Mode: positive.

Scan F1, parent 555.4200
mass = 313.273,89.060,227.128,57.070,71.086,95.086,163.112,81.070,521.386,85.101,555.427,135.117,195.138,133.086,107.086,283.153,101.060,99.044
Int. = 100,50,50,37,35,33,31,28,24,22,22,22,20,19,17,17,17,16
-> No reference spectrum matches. No formula scored well. Fragments with one fitting formula: 135.117 C10H15+, 107.086 C8H11+, 95.086 C7H11+, 89.060 C4H9O2+, 85.101 C6H13+, 81.070 C6H9+, 71.086 C5H11+, 57.070 C4H9+. Retention time: 5.4 min.

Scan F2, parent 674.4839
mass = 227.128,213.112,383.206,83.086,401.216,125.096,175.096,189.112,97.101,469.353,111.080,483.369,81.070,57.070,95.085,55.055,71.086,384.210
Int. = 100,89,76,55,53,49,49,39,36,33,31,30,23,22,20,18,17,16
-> Tentative composition C36H68NO10+. Retention time: 5.4 min.
Fragment ions: m/z 55.055 C4H7+; m/z 57.070 C4H9+; m/z 71.086 C5H11+; m/z 81.070 C6H9+; m/z 83.086 C6H11+; m/z 95.085 C7H11+; m/z 97.101 C7H13+; m/z 111.080 C7H11O+; m/z 175.096 C8H15O4+; m/z 189.112 C9H17O4+; m/z 213.112 C11H17O4+; m/z 227.128 C12H19O4+; m/z 401.216 C20H33O8+; m/z 469.353 C27H49O6+; m/z 483.369 C28H51O6+

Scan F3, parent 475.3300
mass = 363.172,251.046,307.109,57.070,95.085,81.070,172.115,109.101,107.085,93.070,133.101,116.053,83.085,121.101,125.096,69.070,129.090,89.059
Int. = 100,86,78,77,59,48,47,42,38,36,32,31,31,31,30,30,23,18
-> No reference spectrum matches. No formula scored well. Fragments with one fitting formula: 109.101 C8H13+, 107.085 C8H11+, 95.085 C7H11+, 93.070 C7H9+, 89.059 C4H9O2+, 83.085 C6H11+, 81.070 C6H9+, 69.070 C5H9+, 57.070 C4H9+. Retention time: 5.4 min.

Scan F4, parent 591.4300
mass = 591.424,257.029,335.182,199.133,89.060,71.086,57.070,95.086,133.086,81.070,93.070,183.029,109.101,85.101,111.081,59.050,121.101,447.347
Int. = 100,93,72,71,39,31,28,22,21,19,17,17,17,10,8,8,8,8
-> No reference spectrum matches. No formula scored well. Fragments with one fitting formula: 109.101 C8H13+, 95.086 C7H11+, 93.070 C7H9+, 89.060 C4H9O2+, 85.101 C6H13+, 81.070 C6H9+, 71.086 C5H11+, 59.050 C3H7O+, 57.070 C4H9+. Retention time: 5.4 min.

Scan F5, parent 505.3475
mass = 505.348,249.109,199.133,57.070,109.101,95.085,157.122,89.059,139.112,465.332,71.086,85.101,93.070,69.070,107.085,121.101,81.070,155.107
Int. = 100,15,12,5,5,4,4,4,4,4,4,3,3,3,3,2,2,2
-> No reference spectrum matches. Tentative formulas, best first: C25H49N2O8+ (score 0.20, explains 97%). Fragments with one fitting formula: 109.101 C8H13+, 107.085 C8H11+, 95.085 C7H11+, 93.070 C7H9+, 89.059 C4H9O2+, 85.101 C6H13+, 81.070 C6H9+, 71.086 C5H11+, 69.070 C5H9+, 57.070 C4H9+. Retention time: 5.4 min.

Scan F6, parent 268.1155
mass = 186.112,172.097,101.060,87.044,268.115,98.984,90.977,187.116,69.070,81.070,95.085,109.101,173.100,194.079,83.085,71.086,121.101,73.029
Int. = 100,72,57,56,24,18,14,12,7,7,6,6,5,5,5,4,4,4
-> Ion C11H19NNaO5+, likely [M+Na]+ of C11H19NO5; structure open. Another ion of the same compound would help confirm this. Retention time: 5.3 min.
Fragment ions: m/z 69.070 C5H9+; m/z 71.086 C5H11+; m/z 73.029 C3H5O2+; m/z 81.070 C6H9+; m/z 83.085 C6H11+; m/z 87.044 C4H7O2+; m/z 95.085 C7H11+; m/z 101.060 C5H9O2+; m/z 109.101 C8H13+; m/z 172.097 C8H14NO3+ (C3H5NaO2 lost); m/z 186.112 C9H16NO3+ (C2H3NaO2 lost); m/z 194.079 C8H13NNaO3+ (C3H6O2 lost); m/z 268.115 precursor

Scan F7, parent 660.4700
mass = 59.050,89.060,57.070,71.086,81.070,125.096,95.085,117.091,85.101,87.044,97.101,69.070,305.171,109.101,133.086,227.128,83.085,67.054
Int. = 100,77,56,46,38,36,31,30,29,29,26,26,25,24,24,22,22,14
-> Tentative composition C35H66NO10+. Retention time: 5.4 min.
Fragment ions: m/z 57.070 C4H9+; m/z 59.050 C3H7O+; m/z 67.054 C5H7+; m/z 69.070 C5H9+; m/z 71.086 C5H11+; m/z 81.070 C6H9+; m/z 83.085 C6H11+; m/z 85.101 C6H13+; m/z 87.044 C4H7O2+; m/z 95.085 C7H11+; m/z 97.101 C7H13+; m/z 109.101 C8H13+; m/z 117.091 C6H13O2+; m/z 227.128 C12H19O4+

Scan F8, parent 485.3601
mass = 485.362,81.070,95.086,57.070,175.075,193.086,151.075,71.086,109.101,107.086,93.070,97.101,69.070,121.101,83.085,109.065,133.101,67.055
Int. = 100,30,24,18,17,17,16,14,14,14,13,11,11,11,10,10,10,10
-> Tentative composition C31H49O4+. A better scan would help confirm this. Retention time: 5.4 min.
Fragment ions: m/z 57.070 C4H9+; m/z 67.055 C5H7+; m/z 69.070 C5H9+; m/z 71.086 C5H11+; m/z 81.070 C6H9+; m/z 83.085 C6H11+; m/z 93.070 C7H9+; m/z 95.086 C7H11+; m/z 97.101 C7H13+; m/z 107.086 C8H11+; m/z 109.065 C7H9O+; m/z 109.101 C8H13+; m/z 151.075 C9H11O2+; m/z 175.075 C11H11O2+; m/z 193.086 C11H13O3+; m/z 485.362 precursor

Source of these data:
Species: Homo sapiens
Acquired on: Q Exactive
This injection: material: oral cavity swab; method: C18 reverse phase, positive ESI, Q Exactive; extract: ethanol-water (9:1); time: day 2
MassIVE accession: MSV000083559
